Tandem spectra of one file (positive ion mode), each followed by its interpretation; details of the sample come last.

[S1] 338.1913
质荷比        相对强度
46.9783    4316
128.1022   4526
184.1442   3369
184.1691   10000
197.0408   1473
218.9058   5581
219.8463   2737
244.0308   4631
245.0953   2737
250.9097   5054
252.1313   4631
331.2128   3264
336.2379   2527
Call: Ion formula probably C16H29NNaO5+. This ion alone may not settle the call. Much of the strong signal is not assigned to this ion. Retention time: 2.9 min.

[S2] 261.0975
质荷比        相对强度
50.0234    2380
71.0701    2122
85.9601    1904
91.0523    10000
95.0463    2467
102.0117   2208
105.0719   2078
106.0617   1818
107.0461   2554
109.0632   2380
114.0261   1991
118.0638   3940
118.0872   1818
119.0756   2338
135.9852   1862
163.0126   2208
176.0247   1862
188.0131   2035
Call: [M+H]+ of C12H12N4O3; best candidate, uncertain: Benznidazole, O=C(Cn1ccnc1[N+](=O)[O-])NCc1ccccc1. Retention time: 3.5 min.
Chance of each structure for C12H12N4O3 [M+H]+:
Benznidazole, O=C(Cn1ccnc1[N+](=O)[O-])NCc1ccccc1: 0.61
not listed: 0.39

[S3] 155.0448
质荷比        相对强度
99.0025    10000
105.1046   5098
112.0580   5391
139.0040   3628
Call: Ion formula probably C6H7N2O3+. Much of the strong signal is not assigned to this ion. Retention time: 3.6 min.

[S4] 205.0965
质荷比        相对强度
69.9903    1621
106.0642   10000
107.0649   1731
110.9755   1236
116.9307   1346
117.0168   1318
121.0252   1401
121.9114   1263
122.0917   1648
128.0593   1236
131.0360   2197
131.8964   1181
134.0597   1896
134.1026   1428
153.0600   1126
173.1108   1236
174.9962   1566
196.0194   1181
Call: Ion formula probably C11H13N2O2+. Retention time: 3.7 min.

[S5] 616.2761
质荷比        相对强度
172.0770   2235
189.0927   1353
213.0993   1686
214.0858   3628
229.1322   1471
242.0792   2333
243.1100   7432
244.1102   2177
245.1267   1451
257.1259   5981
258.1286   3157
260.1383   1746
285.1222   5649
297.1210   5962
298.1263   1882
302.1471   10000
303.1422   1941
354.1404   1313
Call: Ion formula probably C33H38N5O7+. Retention time: 3.8 min.
Chance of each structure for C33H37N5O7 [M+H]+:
CN1CC(C(=O)NC2(C)OC3(O)C4CCCN4C(=O)C(Cc4ccccc4)N3C2=O)CC2c3cccc(NC=O)c3C(=O)CC21: 0.31
CN1CC(O)(C(=O)NC2(C)OC3(O)C4CCCN4C(=O)C(Cc4ccccc4)N3C2=O)C(O)C2=C3C=CC=C4NC=C(CC21)C43: 0.21
not listed: 0.48

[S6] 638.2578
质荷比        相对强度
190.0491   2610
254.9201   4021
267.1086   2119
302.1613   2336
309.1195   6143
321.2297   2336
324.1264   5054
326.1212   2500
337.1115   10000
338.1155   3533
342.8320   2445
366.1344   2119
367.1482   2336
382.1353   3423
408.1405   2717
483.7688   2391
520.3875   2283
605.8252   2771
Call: Ion formula probably C33H37N5NaO7+. This ion alone may not settle the call. Retention time: 3.8 min.

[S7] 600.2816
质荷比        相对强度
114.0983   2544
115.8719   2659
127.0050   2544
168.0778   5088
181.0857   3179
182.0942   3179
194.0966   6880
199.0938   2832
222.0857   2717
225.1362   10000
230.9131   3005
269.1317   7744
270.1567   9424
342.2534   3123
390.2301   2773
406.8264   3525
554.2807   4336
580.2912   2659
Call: Tentatively CN1CC(C(=O)NC2(C)OC3(O)C4CCC(O)N4C(=O)C(Cc4ccccc4)N3C2=O)CC2c3cccc4[nH]cc(c34)CC21 or a related isomer (C33H37N5O6, [M+H]+). Retention time: 4.0 min.
Chance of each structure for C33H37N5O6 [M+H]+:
CN1CC(C(=O)NC2(C)OC3(O)C4CCC(O)N4C(=O)C(Cc4ccccc4)N3C2=O)CC2c3cccc4[nH]cc(c34)CC21: 0.68
not listed: 0.32

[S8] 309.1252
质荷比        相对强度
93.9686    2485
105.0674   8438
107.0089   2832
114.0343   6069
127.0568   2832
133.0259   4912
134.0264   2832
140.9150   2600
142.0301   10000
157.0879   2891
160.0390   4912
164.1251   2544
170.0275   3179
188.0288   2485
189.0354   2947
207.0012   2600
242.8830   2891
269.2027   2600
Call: Tentatively N#CC(=Cc1ccc(O)c(O)c1)C(=O)NCCc1ccccc1 or a related isomer (C18H16N2O3, [M+H]+). Much of the strong signal is not assigned to this ion. Retention time: 4.3 min.

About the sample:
Instrument: maXis
Extract: methanol
Run type: standard
Dose: 10 µM
Project: NIH Pharmacologically Active Library
